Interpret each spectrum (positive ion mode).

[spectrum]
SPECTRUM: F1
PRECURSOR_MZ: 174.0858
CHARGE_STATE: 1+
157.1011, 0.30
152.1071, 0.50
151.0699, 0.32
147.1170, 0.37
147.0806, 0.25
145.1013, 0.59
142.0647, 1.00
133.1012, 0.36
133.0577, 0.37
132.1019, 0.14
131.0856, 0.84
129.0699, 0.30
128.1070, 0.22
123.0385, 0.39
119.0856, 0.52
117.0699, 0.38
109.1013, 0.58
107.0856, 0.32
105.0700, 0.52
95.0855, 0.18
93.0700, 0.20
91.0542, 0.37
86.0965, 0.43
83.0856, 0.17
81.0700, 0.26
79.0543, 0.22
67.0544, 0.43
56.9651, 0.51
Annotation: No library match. No formula scored well. Elutes at 221 s.

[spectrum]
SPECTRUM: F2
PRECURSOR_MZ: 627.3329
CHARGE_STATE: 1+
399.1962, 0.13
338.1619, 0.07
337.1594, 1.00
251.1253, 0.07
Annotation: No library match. No formula scored well. Elutes at 232 s.

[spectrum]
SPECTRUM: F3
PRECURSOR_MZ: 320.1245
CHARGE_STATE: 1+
256.1087, 0.04 C14H14N3O2+ (CH2O2 + H2O lost)
231.0765, 0.27 C12H11N2O3+ (C3H7NO2 lost)
225.1096, 0.04
213.0659, 0.05 C12H9N2O2+
188.0707, 0.25 C11H10NO2+
186.0748, 0.04
185.0710, 0.62 C11H9N2O+
170.0600, 0.06 C11H8NO+
163.0727, 0.09
159.0917, 0.29 C10H11N2+
146.0602, 0.11 C9H8NO+
145.0608, 0.05 C5H9N2O3+
132.0808, 0.05 C9H10N+
131.0686, 0.06
130.0652, 1.00 C9H8N+
127.0503, 0.06 C5H7N2O2+
Annotation: [M+H]+ of C15H17N3O5; a weak lead is COC(=O)NCC(=O)NC(Cc1c[nH]c2ccccc12)C(=O)O or something close to it. Class: Carboxylic acids and derivatives. Elutes at 218 s.

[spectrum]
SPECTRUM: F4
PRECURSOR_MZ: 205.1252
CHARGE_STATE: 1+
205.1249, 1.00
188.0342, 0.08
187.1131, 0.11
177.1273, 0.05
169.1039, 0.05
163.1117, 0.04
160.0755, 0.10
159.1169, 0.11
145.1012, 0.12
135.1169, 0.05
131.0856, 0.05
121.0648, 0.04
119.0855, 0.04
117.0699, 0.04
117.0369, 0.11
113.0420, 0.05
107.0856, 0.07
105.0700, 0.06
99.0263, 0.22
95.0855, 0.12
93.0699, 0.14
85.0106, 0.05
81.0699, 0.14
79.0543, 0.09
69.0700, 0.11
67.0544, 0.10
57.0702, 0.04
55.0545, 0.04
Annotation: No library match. Tentative formulas, best first: C10H21O2S+ (score 0.53, explains 59%). Top candidate: [M+H]+ of C10H20O2S. Assuming C10H21O2S+: peaks explained: 169.1039 C10H17S+, 119.0855 C9H11+, 117.0369 C5H9OS+, 107.0856 C8H11+, 105.0700 C8H9+, 99.0263 C5H7S+, 95.0855 C7H11+, 93.0699 C7H9+, 85.0106 C4H5S+, 81.0699 C6H9+, 79.0543 C6H7+, 69.0700 C5H9+, 67.0544 C5H7+, 57.0702 C4H9+, 55.0545 C4H7+. Precursor loses 2 H2O to 169.1039. Elutes at 225 s.

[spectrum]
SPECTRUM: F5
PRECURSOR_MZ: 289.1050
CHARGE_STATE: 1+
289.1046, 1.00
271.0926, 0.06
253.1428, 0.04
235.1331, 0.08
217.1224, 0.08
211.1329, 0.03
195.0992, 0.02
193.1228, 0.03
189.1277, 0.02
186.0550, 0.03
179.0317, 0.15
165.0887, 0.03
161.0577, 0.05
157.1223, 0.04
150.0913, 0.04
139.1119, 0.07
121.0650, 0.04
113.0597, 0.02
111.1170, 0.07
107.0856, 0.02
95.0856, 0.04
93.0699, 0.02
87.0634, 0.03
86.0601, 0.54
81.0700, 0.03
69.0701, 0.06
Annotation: Tentative composition C14H18NaO5+. This scan alone may not settle the call. Elutes at 210 s.

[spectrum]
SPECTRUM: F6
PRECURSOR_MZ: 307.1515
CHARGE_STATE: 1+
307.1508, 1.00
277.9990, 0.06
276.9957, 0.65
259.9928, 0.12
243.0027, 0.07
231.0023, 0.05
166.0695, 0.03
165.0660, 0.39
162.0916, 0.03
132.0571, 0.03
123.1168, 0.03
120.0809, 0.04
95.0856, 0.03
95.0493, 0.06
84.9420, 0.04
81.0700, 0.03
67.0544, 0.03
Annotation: The ion is C15H24NaO5+. This scan alone may not settle the call. Elutes at 210 s.

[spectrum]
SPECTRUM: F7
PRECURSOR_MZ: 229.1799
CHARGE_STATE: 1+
211.1334, 0.11
201.0664, 0.30
193.1226, 0.32
185.0710, 0.16
183.1498, 0.19
176.0650, 0.11
175.1121, 0.12
173.1177, 0.12 C9H17O3+ (C4H8 lost)
165.1276, 0.14 C11H17O+ (C2H8O2 lost)
156.1384, 0.15
147.1169, 0.24
144.0809, 0.12
133.1013, 0.23
129.0910, 0.19 C7H13O2+
119.0856, 0.18 C9H11+
111.0805, 0.15 C7H11O+
109.1013, 0.47 C8H13+
107.0856, 0.19 C8H11+
105.0700, 0.14 C8H9+
97.0649, 0.20 C6H9O+
95.0856, 0.27 C7H11+
93.0699, 0.23 C7H9+
91.0543, 0.12 C7H7+
85.0648, 0.18 C5H9O+
81.0700, 0.28 C6H9+
72.0809, 0.28
71.0493, 1.00 C4H7O+
67.0544, 0.30 C5H7+
Annotation: Ion C13H25O3+, likely [M+H]+ of C13H24O3; structure open. Elutes at 215 s.

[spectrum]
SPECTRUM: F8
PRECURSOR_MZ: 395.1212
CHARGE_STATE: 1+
395.1211, 1.00 C19H20N2NaO6+ (precursor)
296.1085, 0.11
295.1053, 0.97 C15H16N2NaO3+
277.0947, 0.09 C15H14N2NaO2+
Annotation: Ion C19H20N2NaO6+, likely [M+Na]+ of C19H20N2O6; structure open. Elutes at 225 s.
Structure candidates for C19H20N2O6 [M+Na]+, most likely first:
- COC(=O)CC(=O)N1C(=O)C2C(Cc3cccc4c3C2(O)C(=O)N4)C1(C)C (in silico), p=0.17
- other, p=0.83

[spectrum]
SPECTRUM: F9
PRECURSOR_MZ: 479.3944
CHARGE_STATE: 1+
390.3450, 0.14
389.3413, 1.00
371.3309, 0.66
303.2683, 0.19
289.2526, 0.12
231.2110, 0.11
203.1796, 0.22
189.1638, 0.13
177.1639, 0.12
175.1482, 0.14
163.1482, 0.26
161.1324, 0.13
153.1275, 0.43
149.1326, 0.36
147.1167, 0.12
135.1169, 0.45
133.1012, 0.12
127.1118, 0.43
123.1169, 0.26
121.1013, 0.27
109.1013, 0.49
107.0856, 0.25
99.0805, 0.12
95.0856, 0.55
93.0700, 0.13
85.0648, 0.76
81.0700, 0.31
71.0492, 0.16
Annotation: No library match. Tentative formulas, best first: C26H55O7+ (score 0.38, explains 86%). By mass alone: 163.1482 C12H19+, 161.1324 C12H17+, 153.1275 C10H17O+, 149.1326 C11H17+, 127.1118 C8H15O+, 109.1013 C8H13+, 107.0856 C8H11+, 99.0805 C6H11O+, 95.0856 C7H11+, 93.0700 C7H9+, 85.0648 C5H9O+, 81.0700 C6H9+, 71.0492 C4H7O+. Elutes at 219 s.

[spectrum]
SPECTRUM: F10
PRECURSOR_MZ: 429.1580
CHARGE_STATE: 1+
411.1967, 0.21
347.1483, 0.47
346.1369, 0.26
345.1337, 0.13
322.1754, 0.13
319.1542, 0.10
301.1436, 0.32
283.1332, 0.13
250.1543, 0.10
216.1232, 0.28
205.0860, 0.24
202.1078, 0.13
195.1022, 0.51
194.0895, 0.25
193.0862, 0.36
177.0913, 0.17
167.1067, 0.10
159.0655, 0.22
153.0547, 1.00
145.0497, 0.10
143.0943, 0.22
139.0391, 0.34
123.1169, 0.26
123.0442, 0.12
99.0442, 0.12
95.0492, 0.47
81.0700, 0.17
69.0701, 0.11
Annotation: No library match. No formula scored well. By mass alone: 159.0655 C7H11O4+, 153.0547 C8H9O3+, 145.0497 C6H9O4+, 139.0391 C7H7O3+, 123.0442 C7H7O2+, 99.0442 C5H7O2+, 95.0492 C6H7O+, 81.0700 C6H9+, 69.0701 C5H9+. Elutes at 229 s.

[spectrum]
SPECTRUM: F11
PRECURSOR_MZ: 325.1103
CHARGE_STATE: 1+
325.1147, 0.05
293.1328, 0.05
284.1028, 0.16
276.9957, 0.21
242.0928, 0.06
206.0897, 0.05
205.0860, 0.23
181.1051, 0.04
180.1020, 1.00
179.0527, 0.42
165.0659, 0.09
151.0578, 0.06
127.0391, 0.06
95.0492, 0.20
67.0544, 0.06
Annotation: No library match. No formula scored well. Precursor loses C6H10O4 to 179.0527. By mass alone: 127.0391 C6H7O3+, 95.0492 C6H7O+, 67.0544 C5H7+. Elutes at 216 s.

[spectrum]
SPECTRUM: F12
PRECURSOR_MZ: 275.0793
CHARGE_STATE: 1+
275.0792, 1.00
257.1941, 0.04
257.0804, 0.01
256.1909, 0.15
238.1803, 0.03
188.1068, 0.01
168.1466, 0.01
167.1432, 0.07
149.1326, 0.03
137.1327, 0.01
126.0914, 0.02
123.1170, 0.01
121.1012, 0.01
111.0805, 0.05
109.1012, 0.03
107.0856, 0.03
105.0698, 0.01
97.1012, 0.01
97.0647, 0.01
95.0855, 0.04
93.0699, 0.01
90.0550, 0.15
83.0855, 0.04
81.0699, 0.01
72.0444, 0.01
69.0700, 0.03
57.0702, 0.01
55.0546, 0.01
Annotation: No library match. No formula scored well. By mass alone: 126.0914 C7H12NO+, 111.0805 C7H11O+, 109.1012 C8H13+, 107.0856 C8H11+, 105.0698 C8H9+, 97.1012 C7H13+, 97.0647 C6H9O+, 95.0855 C7H11+, 93.0699 C7H9+, 90.0550 C3H8NO2+, 83.0855 C6H11+, 81.0699 C6H9+, 72.0444 C3H6NO+, 69.0700 C5H9+, 57.0702 C4H9+, 55.0546 C4H7+. Elutes at 224 s.

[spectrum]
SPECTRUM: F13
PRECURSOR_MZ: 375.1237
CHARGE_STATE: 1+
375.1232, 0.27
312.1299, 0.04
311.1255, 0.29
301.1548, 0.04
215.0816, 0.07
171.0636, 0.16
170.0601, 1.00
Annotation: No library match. No formula scored well. Elutes at 212 s.

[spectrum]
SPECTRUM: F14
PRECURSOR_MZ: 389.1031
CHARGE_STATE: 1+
389.1030, 1.00 C18H22NaO6S+ (precursor)
353.0630, 0.04
326.1090, 0.14
325.1045, 0.85 C17H18NaO5+ (CH4OS lost)
Annotation: Ion C18H22NaO6S+, likely [M+Na]+ of C18H22O6S; structure open. This ion alone may not settle the call. Elutes at 215 s.

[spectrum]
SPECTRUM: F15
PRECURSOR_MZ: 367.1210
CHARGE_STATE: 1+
349.1103, 0.19 C18H21O5S+ (H2O lost)
303.1229, 0.06 C17H19O5+ (CH4OS lost)
286.1160, 0.12
285.1122, 1.00 C17H17O4+ (CH6O2S lost)
268.1057, 0.07
267.1018, 0.56 C17H15O3+
257.1174, 0.17 C16H17O3+
241.1223, 0.14 C16H17O2+
239.1067, 0.25 C16H15O2+
229.1223, 0.13 C15H17O2+
224.0835, 0.05
215.1067, 0.08 C14H15O2+
213.0911, 0.11 C14H13O2+
211.1118, 0.04 C15H15O+
203.0704, 0.21 C12H11O3+
201.0911, 0.10 C13H13O2+
200.0831, 0.14 C13H12O2+•
199.0755, 0.25 C13H11O2+
177.0910, 0.11 C11H13O2+
175.0754, 0.16 C11H11O2+
163.0753, 0.04 C10H11O2+
136.0620, 0.06
81.0335, 0.04 C5H5O+
Annotation: Ion C18H23O6S+, likely [M+H]+ of C18H22O6S; structure open. Elutes at 215 s.

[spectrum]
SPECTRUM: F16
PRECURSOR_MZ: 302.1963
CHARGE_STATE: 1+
302.1978, 0.27 C15H28NO5+ (precursor)
284.1857, 0.04 C15H26NO4+ (H2O lost)
262.1053, 0.08
225.1095, 0.05
201.1486, 0.13 C11H21O3+
195.0992, 0.05
183.1381, 0.08 C11H19O2+
177.0885, 0.08
171.1380, 0.18 C10H19O2+
171.0551, 0.07
165.1274, 0.20 C11H17O+
163.0727, 0.46
153.1274, 0.31 C10H17O+
146.0600, 0.06 C9H8NO+
139.0502, 0.12
137.1326, 0.41 C10H17+
135.1169, 0.07
125.0961, 0.18 C8H13O+
113.0598, 0.11 C6H9O2+
111.1168, 0.15 C8H15+
109.1012, 0.11 C8H13+
107.0855, 0.08 C8H11+
104.0707, 0.04 C4H10NO2+
102.0550, 0.12 C4H8NO2+
95.0855, 0.27 C7H11+
86.0600, 1.00 C4H8NO+
81.0699, 0.25 C6H9+
69.0700, 0.13 C5H9+
Annotation: Ion C15H28NO5+, likely [M+H]+ of C15H27NO5; structure open. Elutes at 222 s.

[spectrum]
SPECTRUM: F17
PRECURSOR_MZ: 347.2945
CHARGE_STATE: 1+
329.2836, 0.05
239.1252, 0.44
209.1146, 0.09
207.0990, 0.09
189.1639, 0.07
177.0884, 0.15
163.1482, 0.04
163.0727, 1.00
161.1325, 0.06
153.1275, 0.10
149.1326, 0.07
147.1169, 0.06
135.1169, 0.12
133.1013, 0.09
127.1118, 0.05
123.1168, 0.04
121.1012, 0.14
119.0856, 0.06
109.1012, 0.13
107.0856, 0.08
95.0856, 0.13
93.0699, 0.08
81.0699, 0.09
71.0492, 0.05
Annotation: The ion is C23H39O2+. Some main peaks are unassigned, so the spectrum may be mixed. Elutes at 224 s.

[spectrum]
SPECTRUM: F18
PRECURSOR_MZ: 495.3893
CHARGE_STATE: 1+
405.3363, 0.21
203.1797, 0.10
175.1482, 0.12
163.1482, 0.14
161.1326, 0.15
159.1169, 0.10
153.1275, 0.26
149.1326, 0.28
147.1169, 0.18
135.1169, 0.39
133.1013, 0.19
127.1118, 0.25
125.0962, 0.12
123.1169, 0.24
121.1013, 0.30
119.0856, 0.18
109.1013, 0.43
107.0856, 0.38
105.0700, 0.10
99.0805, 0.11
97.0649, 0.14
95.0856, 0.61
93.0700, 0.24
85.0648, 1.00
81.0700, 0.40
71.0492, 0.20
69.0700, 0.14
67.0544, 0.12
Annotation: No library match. Tentative formulas, best first: C26H55O8+ (score 0.81, explains 100%). Top candidate: [M+H]+ of C26H54O8. Assuming C26H55O8+: fragments: 405.3363 C26H45O3+, 203.1797 C15H23+, 175.1482 C13H19+, 163.1482 C12H19+, 161.1326 C12H17+, 159.1169 C12H15+, 153.1275 C10H17O+, 149.1326 C11H17+, 127.1118 C8H15O+, 125.0962 C8H13O+, 119.0856 C9H11+, 109.1013 C8H13+, 107.0856 C8H11+, 105.0700 C8H9+, 99.0805 C6H11O+, 97.0649 C6H9O+, 95.0856 C7H11+, 93.0700 C7H9+, 85.0648 C5H9O+, 81.0700 C6H9+, 71.0492 C4H7O+, 69.0700 C5H9+, 67.0544 C5H7+. Elutes at 227 s.

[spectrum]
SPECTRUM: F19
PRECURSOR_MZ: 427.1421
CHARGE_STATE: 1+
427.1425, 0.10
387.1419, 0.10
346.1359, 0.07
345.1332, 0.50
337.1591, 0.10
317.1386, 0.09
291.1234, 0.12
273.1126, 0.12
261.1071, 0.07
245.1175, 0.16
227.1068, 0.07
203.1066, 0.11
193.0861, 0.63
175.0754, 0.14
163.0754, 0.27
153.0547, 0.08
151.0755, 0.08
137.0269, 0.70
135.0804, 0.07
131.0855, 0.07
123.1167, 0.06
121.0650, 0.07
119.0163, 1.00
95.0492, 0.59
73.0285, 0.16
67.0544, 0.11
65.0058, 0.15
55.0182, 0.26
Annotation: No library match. Tentative formulas, best first: C20H27O8S+ (score 0.87, explains 93%). Top candidate: [M+H]+ of C20H26O8S. Assuming C20H27O8S+: assigned ions: 345.1332 C19H21O6+, 317.1386 C18H21O5+, 291.1234 C16H19O5+, 273.1126 C16H17O4+, 245.1175 C15H17O3+, 227.1068 C15H15O2+, 203.1066 C13H15O2+, 193.0861 C11H13O3+, 175.0754 C11H11O2+, 163.0754 C10H11O2+, 153.0547 C8H9O3+, 151.0755 C9H11O2+, 137.0269 C4H9O3S+, 135.0804 C9H11O+, 131.0855 C10H11+, 121.0650 C8H9O+, 119.0163 C4H7O2S+, 95.0492 C6H7O+, 73.0285 C3H5O2+, 67.0544 C5H7+, 65.0058 CH5OS+, 55.0182 C3H3O+. Elutes at 215 s.

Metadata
Source: Alternaria
Mass spectrometer: Q Exactive
Study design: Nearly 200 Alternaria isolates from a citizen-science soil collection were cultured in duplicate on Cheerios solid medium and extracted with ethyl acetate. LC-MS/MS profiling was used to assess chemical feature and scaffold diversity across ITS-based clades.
Extract: ethyl acetate
Time: 3 weeks
Method: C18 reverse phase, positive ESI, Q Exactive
Material: fungal culture extract
Dataset: Chemical and Genetic Fungal Diversity
Repository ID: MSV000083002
